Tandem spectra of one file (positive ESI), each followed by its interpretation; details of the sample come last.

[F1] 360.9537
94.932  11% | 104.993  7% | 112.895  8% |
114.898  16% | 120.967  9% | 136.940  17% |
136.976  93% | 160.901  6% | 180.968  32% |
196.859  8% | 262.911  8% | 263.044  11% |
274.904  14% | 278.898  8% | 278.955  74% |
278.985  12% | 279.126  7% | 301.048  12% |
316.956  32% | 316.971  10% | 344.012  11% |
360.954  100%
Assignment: Likely inorganic or metal-containing ion. Estimated probability 0.80. RT = 0.5 min

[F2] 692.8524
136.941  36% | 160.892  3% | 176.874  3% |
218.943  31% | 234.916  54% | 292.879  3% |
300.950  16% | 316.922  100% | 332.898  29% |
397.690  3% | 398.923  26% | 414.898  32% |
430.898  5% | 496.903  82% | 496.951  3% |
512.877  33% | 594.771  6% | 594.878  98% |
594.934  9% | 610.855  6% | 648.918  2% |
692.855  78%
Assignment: Likely inorganic or metal-containing ion. Estimated probability 0.80. RT = 0.5 min

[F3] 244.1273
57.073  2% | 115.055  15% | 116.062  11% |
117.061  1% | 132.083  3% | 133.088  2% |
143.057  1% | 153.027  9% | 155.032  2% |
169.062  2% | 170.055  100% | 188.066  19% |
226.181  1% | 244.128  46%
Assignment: Neutral losses: C4H8 to 188.066. RT = 0.5 min

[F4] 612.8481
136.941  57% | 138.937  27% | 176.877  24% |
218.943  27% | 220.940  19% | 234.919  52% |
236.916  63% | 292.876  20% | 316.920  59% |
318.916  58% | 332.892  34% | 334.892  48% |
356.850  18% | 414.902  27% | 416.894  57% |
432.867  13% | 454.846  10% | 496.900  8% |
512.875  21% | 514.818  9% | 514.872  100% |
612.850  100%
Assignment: Likely inorganic or metal-containing ion. Estimated probability 0.80. RT = 0.5 min

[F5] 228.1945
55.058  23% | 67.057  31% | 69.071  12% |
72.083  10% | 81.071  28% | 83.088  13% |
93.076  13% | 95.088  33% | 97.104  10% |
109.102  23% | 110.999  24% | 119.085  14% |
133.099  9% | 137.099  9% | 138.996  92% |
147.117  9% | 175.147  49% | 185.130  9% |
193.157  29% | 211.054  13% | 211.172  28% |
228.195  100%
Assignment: Best ion formula, uncertain: C13H26NO2+. A better scan would help confirm this. Much of the strong signal is not assigned to this ion. RT = 0.6 min

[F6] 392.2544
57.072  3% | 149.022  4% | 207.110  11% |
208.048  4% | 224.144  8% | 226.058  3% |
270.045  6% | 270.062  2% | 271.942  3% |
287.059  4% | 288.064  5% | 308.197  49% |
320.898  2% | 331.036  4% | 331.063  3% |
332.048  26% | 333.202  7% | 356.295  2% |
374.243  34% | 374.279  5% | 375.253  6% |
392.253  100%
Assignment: Best ion formula, uncertain: C21H34N3O4+. A better scan would help confirm this. Estimated probability 0.74. RT = 0.8 min.
Chance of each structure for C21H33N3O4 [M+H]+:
- CC(C)(C)C(=O)Nc1cc(NC(=O)C(C)(C)C)c(O)c(NC(=O)C(C)(C)C)c1 (in silico) 0.11
- other 0.89
Fragment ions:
- 308.197: C16H26N3O3+ (loss of C5H8O)
- 374.243: C21H32N3O3+ (loss of H2O)
- 375.253: C21H33N3O3+•
- 392.253: C21H34N3O4+ (precursor)

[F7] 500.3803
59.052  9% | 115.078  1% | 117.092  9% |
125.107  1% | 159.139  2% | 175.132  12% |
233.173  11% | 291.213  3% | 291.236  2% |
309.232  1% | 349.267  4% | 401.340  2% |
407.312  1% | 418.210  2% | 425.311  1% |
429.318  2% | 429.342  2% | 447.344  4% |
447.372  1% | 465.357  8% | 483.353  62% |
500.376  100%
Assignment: By mass alone: 117.092 C6H13O2+. RT = 0.6 min

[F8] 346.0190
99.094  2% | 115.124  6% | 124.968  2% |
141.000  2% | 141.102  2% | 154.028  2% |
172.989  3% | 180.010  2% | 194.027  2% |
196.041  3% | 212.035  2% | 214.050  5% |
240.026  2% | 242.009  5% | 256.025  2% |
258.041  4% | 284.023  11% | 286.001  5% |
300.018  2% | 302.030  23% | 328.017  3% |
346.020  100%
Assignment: Neutral losses: CO2 to 302.030, C2H4O2 to 286.001. By mass alone: 115.124 C6H15N2+. Tentative formulas, best first: C10H13NNaO9S+ 0.11. RT = 0.5 min

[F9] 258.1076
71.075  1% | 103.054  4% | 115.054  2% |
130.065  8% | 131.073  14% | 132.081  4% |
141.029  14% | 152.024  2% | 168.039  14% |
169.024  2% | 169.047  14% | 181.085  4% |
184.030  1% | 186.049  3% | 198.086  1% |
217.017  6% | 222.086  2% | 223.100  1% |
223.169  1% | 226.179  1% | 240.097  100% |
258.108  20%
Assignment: Tentative formulas, best first: C10H16N3O5+ 0.94. If right, neutral C10H15N3O5, [M+H]+. Assuming C10H16N3O5+: peaks explained: 240.097 C10H14N3O4+, 141.029 C5H5N2O3+, 132.081 C9H10N+, 130.065 C9H8N+. RT = 0.6 min

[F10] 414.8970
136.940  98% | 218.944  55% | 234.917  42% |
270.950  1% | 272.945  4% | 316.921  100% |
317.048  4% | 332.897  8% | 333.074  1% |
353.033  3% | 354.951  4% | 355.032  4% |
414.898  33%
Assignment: Likely inorganic or metal-containing ion. Estimated probability 0.80. RT = 0.5 min

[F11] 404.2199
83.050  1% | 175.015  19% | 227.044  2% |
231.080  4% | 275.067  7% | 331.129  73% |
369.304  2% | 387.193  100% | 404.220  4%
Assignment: Likely metal adduct ion. Estimated probability 0.57. RT = 0.8 min

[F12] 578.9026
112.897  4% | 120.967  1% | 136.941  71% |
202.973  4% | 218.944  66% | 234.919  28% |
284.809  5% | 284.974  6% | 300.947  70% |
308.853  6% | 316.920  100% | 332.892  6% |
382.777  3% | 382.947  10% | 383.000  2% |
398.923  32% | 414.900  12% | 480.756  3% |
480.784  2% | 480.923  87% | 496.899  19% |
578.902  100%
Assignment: Likely inorganic or metal-containing ion. Estimated probability 0.80. RT = 0.4 min

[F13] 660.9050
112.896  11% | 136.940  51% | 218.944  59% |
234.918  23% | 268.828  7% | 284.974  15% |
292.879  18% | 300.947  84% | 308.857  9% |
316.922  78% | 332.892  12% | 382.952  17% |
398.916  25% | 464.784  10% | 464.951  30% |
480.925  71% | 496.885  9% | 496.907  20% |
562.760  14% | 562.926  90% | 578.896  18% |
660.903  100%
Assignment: Likely inorganic or metal-containing ion. Estimated probability 0.80. RT = 0.5 min

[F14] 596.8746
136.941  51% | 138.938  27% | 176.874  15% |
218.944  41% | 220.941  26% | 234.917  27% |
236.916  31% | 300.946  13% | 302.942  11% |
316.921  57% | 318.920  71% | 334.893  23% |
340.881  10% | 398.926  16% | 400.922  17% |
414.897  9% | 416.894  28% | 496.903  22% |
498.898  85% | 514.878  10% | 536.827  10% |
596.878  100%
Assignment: Likely inorganic or metal-containing ion. Estimated probability 0.80. RT = 0.4 min

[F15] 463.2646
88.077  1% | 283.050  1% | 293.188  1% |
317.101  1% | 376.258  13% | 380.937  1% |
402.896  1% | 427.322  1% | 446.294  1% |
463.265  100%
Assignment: Best ion formula, uncertain: C21H44KO8+. This ion alone may not settle the call. RT = 0.5 min

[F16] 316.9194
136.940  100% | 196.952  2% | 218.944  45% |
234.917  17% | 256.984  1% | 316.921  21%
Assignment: Likely salt cluster ion: C4H9O8PNaK2+. Estimated probability 0.97. RT = 0.5 min

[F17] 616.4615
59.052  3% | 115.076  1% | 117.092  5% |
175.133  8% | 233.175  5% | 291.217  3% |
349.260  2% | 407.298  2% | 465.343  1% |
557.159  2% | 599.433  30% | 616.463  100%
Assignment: Ion formula C30H66NO11+; adduct and structure open. A better scan would help confirm this. RT = 0.8 min

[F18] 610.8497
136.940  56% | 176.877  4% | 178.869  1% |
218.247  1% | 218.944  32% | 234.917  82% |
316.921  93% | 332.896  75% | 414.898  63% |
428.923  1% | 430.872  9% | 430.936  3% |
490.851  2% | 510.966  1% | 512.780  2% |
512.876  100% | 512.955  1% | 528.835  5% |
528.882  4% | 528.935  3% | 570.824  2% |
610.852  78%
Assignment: Likely inorganic or metal-containing ion. Estimated probability 0.80. RT = 0.5 min

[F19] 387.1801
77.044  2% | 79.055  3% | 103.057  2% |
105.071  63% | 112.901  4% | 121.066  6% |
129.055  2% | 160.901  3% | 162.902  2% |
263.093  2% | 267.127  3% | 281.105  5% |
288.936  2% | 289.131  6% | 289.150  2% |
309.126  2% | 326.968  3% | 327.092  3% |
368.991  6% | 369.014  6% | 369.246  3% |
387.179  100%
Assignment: Best ion formula, uncertain: C22H27O6+. Estimated probability 0.62. RT = 0.5 min.
Chance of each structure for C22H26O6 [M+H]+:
- Cc1ccc(C2OC3COC(c4ccc(C)cc4)OC3C(C(O)CO)O2)cc1 0.44
- Cc1cccc(C2OC3COC(c4cccc(C)c4)OC3C(C(O)CO)O2)c1 0.04
- other 0.52
Fragment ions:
- 79.055: C6H7+
- 105.071: C8H9+
- 121.066: C8H9O+
- 281.105: C14H17O6+
- 387.179: C22H27O6+ (precursor)

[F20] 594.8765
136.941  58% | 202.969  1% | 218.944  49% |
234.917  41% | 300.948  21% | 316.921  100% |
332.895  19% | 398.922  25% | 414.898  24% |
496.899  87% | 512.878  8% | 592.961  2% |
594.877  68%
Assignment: Likely inorganic or metal-containing ion. Estimated probability 0.80. RT = 0.4 min

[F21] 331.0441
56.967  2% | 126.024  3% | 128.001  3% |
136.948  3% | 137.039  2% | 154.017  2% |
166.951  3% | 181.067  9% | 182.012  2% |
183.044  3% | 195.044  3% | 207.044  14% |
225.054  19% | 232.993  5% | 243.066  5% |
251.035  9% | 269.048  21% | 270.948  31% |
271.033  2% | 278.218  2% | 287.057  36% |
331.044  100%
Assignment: Best ion formula, uncertain: C16H11O8+. A better scan would help confirm this. Estimated probability 0.75. RT = 0.5 min.
Chance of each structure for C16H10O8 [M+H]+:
- 2-(2,6-dicarboxyphenyl)benzene-1,3-dicarboxylic acid, O=C(O)c1cccc(C(=O)O)c1-c1c(C(=O)O)cccc1C(=O)O 0.10
- other 0.90
Fragment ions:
- 183.044: C12H7O2+
- 195.044: C13H7O2+
- 225.054: C14H9O3+
- 243.066: C14H11O4+ (loss of C2O4)
- 287.057: C15H11O6+ (loss of CO2)
- 331.044: C16H11O8+ (precursor)

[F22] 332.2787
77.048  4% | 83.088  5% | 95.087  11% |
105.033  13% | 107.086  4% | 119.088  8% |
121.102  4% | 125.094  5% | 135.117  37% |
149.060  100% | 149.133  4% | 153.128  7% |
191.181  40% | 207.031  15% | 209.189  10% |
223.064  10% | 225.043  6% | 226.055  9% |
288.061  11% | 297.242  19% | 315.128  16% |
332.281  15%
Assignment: Likely siloxane background ion. A better scan would help confirm this. Estimated probability 0.93. RT = 0.9 min

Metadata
Species: Homo sapiens
This injection: material: fasted plasma; clinical group: bipolar disorder (type I); method: positive mode QTOF
Data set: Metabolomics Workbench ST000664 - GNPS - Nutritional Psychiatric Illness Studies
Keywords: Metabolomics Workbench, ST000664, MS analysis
